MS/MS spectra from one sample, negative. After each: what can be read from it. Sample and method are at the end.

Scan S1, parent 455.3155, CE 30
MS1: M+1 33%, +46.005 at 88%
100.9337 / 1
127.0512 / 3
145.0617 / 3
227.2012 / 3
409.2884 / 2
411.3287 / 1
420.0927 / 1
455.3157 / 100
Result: The ion is C29H43O4-. May be an in-source fragment. RT = 5.8 min

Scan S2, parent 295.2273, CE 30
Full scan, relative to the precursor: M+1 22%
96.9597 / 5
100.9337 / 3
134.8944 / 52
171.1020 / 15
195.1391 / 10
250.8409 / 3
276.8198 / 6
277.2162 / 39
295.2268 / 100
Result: The ion is C18H31O3-. Class: Fatty Acyls. May be an in-source fragment. RT = 5.8 min.
Fragment ions: 171.1020: C9H15O3-; 195.1391: C12H19O2-; 277.2162: C18H29O2- loss of H2O; 295.2268: C18H31O3- precursor

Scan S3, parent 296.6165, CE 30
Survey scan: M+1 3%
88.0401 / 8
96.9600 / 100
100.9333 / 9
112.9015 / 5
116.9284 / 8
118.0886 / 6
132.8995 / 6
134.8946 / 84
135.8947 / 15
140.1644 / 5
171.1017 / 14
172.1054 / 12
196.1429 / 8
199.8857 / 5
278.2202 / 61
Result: Reads as inorganic or metal-containing ion. RT = 5.8 min

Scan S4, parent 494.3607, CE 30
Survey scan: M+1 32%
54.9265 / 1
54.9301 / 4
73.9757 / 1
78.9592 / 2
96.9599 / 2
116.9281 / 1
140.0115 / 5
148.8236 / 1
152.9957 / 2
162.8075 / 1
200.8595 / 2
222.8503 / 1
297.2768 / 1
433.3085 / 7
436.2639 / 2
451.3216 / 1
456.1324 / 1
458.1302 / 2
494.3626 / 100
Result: Probably LPE O-20:0, C25H54NO6P, as [M-H]-. RT = 5.7 min.
Fragment ions: 78.9592: O3P-; 140.0115: C2H7NO4P-; 152.9957: C3H6O5P-; 433.3085: C23H46O5P- loss of C2H7NO; 494.3626: C25H53NO6P- precursor

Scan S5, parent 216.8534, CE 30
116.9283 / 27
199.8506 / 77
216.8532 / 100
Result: Reads as inorganic or metal-containing ion. RT = 5.7 min

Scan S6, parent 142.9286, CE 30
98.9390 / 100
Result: Reads as inorganic or metal-containing ion. This scan alone may not settle the call. RT = 5.7 min

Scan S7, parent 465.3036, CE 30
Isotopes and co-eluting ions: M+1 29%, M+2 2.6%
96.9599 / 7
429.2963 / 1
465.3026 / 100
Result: Ion C27H45O4S-, likely [M-H]- of C27H46O4S; structure open. Class: Steroids and steroid derivatives. This scan alone may not settle the call. RT = 5.7 min.
Fragment ions: 96.9599: HO4S-; 465.3026: C27H45O4S- precursor
Ranked candidates for C27H46O4S [M-H]-: cholesterol sulfate, CC(C)CCCC(C)C1CCC2C3CC=C4CC(OS(=O)(=O)O)CCC4(C)C3CCC12C (37%); CC(CCC(C)(C)C)C1CCC2C3CC=C4CC(OS(=O)(=O)O)CCC4(C)C3CCC12C (9%); CC(C)CCCC(C)C1CCC2C3CC=C4C(OS(=O)(=O)O)CCCC4(C)C3CCC12C (8%); CC(C)CCCC(C)C1CC2C3CC=C4CC(OS(=O)(=O)O)CCC4(C)C3CCC2(C)C1 (6%); CC(C)CCCC(C)C1CCC2C3CC=C4CCCC(OS(=O)(=O)O)C4(C)C3CCC12C (5%); something else (35%)

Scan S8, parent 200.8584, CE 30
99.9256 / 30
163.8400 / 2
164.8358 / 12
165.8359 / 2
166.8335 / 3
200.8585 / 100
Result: Reads as inorganic or metal-containing ion. RT = 5.7 min

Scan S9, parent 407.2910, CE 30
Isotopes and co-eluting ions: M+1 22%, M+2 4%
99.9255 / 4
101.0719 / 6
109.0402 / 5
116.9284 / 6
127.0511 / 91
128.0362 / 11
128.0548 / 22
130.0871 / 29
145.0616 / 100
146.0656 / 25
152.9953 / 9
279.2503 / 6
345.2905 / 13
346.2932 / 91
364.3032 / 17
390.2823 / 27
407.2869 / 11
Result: A weak lead: FA 18:2 amide of glutamine, C23H40N2O4, [M-H]-. RT = 5.8 min.
Fragment ions: 101.0719: C4H9N2O-; 109.0402: C5H5N2O-; 127.0511: C5H7N2O2-; 130.0871: C6H12NO2-; 145.0616: C5H9N2O3-; 345.2905: C22H37N2O- loss of CH2O3; 407.2869: C23H39N2O4- precursor

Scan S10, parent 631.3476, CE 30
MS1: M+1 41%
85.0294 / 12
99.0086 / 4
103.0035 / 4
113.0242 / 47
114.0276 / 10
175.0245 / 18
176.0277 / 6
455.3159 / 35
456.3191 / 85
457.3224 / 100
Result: Ion C35H51O10-, likely [M-H]- of C35H52O10; structure open. Some main peaks are unassigned, so the spectrum may be mixed. RT = 5.7 min

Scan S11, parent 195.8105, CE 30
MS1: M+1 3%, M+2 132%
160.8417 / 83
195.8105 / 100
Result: Reads as inorganic or metal-containing ion. This scan alone may not settle the call. RT = 5.7 min

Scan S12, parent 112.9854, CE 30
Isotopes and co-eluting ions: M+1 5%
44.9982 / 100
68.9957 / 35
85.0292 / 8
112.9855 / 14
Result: The ion is C2F3O2-. Some main peaks are unassigned, so the spectrum may be mixed. RT = 5.7 min

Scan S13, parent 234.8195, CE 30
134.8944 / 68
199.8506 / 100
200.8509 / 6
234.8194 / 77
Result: Reads as inorganic or metal-containing ion. RT = 5.7 min

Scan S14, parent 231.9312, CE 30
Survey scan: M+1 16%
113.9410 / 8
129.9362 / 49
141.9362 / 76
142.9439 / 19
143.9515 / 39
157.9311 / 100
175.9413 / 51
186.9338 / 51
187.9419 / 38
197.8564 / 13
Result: Reads as inorganic or metal-containing ion. RT = 5.7 min

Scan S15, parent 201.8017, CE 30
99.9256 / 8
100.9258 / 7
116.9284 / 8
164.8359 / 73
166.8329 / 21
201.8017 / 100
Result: Reads as inorganic or metal-containing ion. RT = 5.8 min

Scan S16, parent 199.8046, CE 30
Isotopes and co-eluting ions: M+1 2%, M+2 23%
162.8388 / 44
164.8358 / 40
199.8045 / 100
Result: Reads as inorganic or metal-containing ion. This scan alone may not settle the call. RT = 5.7 min

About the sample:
Source: Mus musculus
Mass spectrometer: Thermo Orbitrap Exploris 120
Time: 8 weeks
Strain: C57BL/6J
Treatment: sodium fluoride (gavage)
Extract: 80% methanol-water
Material: ileal contents
Dose: 24 mg/kg
Dataset: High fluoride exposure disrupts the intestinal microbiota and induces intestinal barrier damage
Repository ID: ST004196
